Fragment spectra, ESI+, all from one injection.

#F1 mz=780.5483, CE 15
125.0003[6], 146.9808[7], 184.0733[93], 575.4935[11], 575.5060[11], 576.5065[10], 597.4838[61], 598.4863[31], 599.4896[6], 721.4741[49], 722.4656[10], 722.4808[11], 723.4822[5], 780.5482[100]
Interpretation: Tentative composition C42H80NNaO8P+. Class: Glycerophospholipids. (p = 0.62). Retention 12.2 min.
Fragment ions: 780.5482: C42H80NNaO8P+ (precursor); 721.4741: C39H71NaO8P+ (C3H9N lost); 575.5060: C37H67O4+; 146.9808: C2H5NaO4P+

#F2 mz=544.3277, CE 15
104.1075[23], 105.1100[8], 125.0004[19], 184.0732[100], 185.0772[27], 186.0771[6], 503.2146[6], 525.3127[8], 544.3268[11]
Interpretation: A weak lead: LPC 20:5, C28H48NO7P, [M+H]+. What was isolated is the M+2 isotope of that ion. (p = 0.64). Retention 12.3 min.

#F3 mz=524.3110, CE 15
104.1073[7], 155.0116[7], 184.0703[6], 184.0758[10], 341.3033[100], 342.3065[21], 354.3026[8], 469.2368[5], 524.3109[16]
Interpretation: Tentative composition C28H47NO6P+. This ion alone may not settle the call. (p = 0.63). Retention 12.3 min.
Fragment ions: 524.3109: C28H47NO6P+ (precursor); 354.3026: C21H40NO3+; 341.3033: C21H41O3+; 184.0758: C12H10NO+; 104.1073: C5H14NO+

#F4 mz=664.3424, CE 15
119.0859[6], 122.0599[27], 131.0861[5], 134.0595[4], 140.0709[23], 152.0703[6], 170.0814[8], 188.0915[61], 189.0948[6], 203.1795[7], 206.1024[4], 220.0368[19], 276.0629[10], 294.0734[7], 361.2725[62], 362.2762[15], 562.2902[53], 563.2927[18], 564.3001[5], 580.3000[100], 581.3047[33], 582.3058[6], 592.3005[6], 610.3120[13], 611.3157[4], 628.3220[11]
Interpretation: C31H55NO12P+; most likely C31H54NO12P as [M+H]+. No structure assigned. (p = 0.80). Retention 12.4 min.
Fragment ions: 628.3220: C31H51NO10P+ (2 H2O lost); 610.3120: C31H49NO9P+ (3 H2O lost); 361.2725: C23H37O3+; 294.0734: C10H17NO7P+; 276.0629: C10H15NO6P+; 220.0368: C7H11NO5P+; 206.1024: C8H16NO5+; 203.1795: C15H23+; 188.0915: C8H14NO4+; 170.0814: C8H12NO3+; 152.0703: C8H10NO2+; 140.0709: C7H10NO2+; 134.0595: C8H8NO+; 131.0861: C10H11+; 122.0599: C7H8NO+; 119.0859: C9H11+
Ranked candidates for C31H54NO12P [M+H]+: 0.13 CCCCCC=CCC=CCC=CCC=CCCCC(=O)OC(CO)COP(=O)(O)OCCNCC1(O)OCC(O)C(O)C1O (in silico); 0.06 CCCCCC=CCC=CCC=CCC=CCCCC(=O)OCC(O)COP(=O)(O)OCCNCC1(O)OCC(O)C(O)C1O (in silico); 0.81 none of these

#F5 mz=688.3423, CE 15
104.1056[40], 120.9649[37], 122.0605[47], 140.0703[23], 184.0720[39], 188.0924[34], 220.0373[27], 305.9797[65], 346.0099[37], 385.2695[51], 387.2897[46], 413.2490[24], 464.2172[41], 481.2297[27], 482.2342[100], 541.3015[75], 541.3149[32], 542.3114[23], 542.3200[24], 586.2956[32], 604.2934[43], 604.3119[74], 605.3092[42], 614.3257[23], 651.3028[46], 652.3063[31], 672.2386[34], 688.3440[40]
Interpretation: Tentatively CCC=CCC=CCC=CCC=CCC=CCC=CCCC(=O)OC(CO)COP(=O)(O)OCCNCC1(O)OCC(O)C(O)C1O or a related isomer (C33H54NO12P, [M+H]+). A better scan would help confirm this. (p = 0.50). Retention 12.4 min.
Fragment ions: 688.3440: C33H55NO12P+ (precursor); 605.3092: C29H50O11P+ (C4H5NO lost); 387.2897: C25H39O3+; 385.2695: C18H42O6P+; 346.0099: C15H9NO7P+; 220.0373: C7H11NO5P+; 188.0924: C8H14NO4+; 184.0720: C5H15NO4P+; 140.0703: C7H10NO2+; 122.0605: C7H8NO+
Ranked candidates for C33H54NO12P [M+H]+: 0.27 CCC=CCC=CCC=CCC=CCC=CCC=CCCC(=O)OC(CO)COP(=O)(O)OCCNCC1(O)OCC(O)C(O)C1O; 0.24 CCC=CCC=CCC=CCC=CCC=CCC=CCCC(=O)OCC(O)COP(=O)(O)OCCNCC1(O)OCC(O)C(O)C1O; 0.49 none of these

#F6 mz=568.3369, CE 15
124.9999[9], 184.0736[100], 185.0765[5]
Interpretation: Probably LPC 22:6, C30H50NO7P, as [M+H]+. (p = 0.83). Retention 12.5 min.
Fragment ions: 184.0736: C5H15NO4P+; 124.9999: C2H6O4P+

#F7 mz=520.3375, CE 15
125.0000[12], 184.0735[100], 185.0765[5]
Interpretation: C26H51NO7P+; most likely C26H50NO7P as [M+H]+. No structure assigned. Class: Glycerophospholipids. (p = 0.96). Retention 12.5 min.
Fragment ions: 184.0735: C5H15NO4P+; 125.0000: C2H6O4P+

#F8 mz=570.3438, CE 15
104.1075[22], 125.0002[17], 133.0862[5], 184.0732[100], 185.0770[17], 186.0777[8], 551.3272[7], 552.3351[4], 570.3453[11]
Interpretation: A weak lead: LPC 22:6, C30H50NO7P, [M+H]+. What was isolated is the M+2 isotope of that ion. (p = 0.57). Retention 12.5 min.

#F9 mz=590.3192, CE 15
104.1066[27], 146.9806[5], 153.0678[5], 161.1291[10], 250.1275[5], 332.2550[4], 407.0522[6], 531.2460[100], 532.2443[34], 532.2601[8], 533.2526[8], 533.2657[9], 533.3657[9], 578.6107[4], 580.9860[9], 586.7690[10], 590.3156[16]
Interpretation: A weak lead: LPC 22:6, C30H50NO7P, [M+Na]+. (p = 0.68). Retention 12.6 min.
Fragment ions: 590.3156: C30H50NNaO7P+ (precursor); 533.2657: C27H43NaO7P+ (C3H7N lost); 532.2443: C26H40NNaO7P+ (C4H10 lost); 531.2460: C27H41NaO7P+ (C3H9N lost); 332.2550: C19H35NNaO2+; 146.9806: C2H5NaO4P+; 104.1066: C5H14NO+

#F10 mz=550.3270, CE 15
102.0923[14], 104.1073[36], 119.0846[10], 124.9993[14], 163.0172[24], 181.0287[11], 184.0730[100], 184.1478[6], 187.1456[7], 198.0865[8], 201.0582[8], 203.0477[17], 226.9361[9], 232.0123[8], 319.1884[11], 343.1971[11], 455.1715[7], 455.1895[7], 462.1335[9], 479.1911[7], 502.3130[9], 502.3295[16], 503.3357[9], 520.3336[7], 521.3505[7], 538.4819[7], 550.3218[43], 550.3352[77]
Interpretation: A weak lead: LPC 22:6, C30H50NO7P, [M+H-H2O]+. (p = 0.56). Retention 12.6 min.
Fragment ions: 550.3352: C30H49NO6P+ (precursor); 184.0730: C5H15NO4P+; 124.9993: C2H6O4P+; 119.0846: C9H11+; 104.1073: C5H14NO+; 102.0923: C5H12NO+

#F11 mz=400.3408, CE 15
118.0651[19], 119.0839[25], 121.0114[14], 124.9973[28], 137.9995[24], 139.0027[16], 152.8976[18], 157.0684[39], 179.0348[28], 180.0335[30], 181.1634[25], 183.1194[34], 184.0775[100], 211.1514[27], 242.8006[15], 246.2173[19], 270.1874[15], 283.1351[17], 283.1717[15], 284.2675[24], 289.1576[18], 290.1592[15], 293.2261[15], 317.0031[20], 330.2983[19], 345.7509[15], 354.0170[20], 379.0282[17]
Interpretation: Tentative composition C23H46NO4+. Some main peaks are unassigned, so the spectrum may be mixed. Retention 12.6 min.

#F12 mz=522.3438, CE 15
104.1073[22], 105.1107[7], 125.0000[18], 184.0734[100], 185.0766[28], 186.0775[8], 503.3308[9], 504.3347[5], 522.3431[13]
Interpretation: Probably LPC 18:2, C26H50NO7P, as [M+H]+. What was isolated is the M+2 isotope of that ion. (p = 0.71). Retention 12.6 min.

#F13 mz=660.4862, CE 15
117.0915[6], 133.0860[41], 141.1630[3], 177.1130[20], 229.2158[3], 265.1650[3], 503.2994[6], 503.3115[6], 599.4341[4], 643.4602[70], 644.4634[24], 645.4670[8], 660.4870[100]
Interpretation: Tentatively CCCCCCCCCCOCCOCCOCCOCCOCCOCCOCCOCCOCCOCCOCCO or a related isomer (C32H66O12, [M+NH4]+). Class: Organooxygen compounds. (p = 0.51). Retention 12.6 min.
Fragment ions: 660.4870: C32H70NO12+ (precursor); 643.4602: C32H67O12+ (NH3 lost); 599.4341: C30H63O11+ (C2H7NO lost); 265.1650: C12H25O6+; 229.2158: C14H29O2+; 177.1130: C8H17O4+; 141.1630: C10H21+; 133.0860: C6H13O3+; 117.0915: C6H13O2+
Ranked candidates for C32H66O12 [M+NH4]+: 0.33 CCCCCCCCCCOCCOCCOCCOCCOCCOCCOCCOCCOCCOCCOCCO; 0.04 CC(C)CCCCCCCOCCOCCOCCOCCOCCOCCOCCOCCOCCOCCOCCO; 0.63 none of these

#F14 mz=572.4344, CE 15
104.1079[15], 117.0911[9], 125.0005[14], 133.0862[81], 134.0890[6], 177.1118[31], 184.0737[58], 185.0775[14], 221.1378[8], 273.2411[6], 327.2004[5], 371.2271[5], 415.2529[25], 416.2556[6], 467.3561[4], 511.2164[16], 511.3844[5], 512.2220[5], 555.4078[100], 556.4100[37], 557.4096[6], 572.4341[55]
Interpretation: Losses from the precursor: NH3 to 555.4078. By mass alone: 104.1079 C5H14NO+. Retention 12.6 min.

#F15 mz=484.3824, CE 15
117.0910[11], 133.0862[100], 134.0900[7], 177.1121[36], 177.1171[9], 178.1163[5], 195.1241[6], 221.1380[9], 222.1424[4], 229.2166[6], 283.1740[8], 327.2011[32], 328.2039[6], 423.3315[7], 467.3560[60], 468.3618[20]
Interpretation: Tentatively CCCCCCCCCCOCCOCCOCCOCCOCCOCCOCCO or a related isomer (C24H50O8, [M+NH4]+). Class: Organooxygen compounds. (p = 0.52). Retention 12.7 min.
Fragment ions: 467.3560: C24H51O8+ (NH3 lost); 423.3315: C22H47O7+ (C2H7NO lost); 327.2011: C14H31O8+; 283.1740: C12H27O7+; 229.2166: C14H29O2+; 221.1380: C10H21O5+; 195.1241: C8H19O5+; 177.1121: C8H17O4+; 133.0862: C6H13O3+; 117.0910: C6H13O2+
Ranked candidates for C24H50O8 [M+NH4]+: 0.52 CCCCCCCCCCOCCOCCOCCOCCOCCOCCOCCO; 0.04 CC(C)CCCCCCCOCCOCCOCCOCCOCCOCCOCCO; 0.44 none of these

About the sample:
MS platform: Waters SYNAPT G2-S
